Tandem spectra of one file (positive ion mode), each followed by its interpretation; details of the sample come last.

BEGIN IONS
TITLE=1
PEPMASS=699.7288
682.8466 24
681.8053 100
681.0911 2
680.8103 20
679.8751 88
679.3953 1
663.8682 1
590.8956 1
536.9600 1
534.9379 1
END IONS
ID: Likely inorganic or metal-containing ion. Retention 5.0 min.

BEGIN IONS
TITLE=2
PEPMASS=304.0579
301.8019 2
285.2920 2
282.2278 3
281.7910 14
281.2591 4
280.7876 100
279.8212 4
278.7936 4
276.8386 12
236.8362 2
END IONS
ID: Likely inorganic or metal-containing ion. Retention 18.5 min.

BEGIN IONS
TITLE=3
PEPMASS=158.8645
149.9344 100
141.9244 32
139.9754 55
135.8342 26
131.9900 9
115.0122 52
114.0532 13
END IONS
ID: Likely inorganic or metal-containing ion. Retention 18.9 min.

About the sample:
Source: Fungi
Instrument: amaZon X
Preparation in this study: Crude extracts of fungal strains in pure culture analysed by UPLC-ESI-MS/MS on an amaZon X ion trap.
Sample metadata: method: UPLC-ESI-MS/MS, amaZon X; material: crude extract of pure fungal culture; setting: root endosphere isolate
Title: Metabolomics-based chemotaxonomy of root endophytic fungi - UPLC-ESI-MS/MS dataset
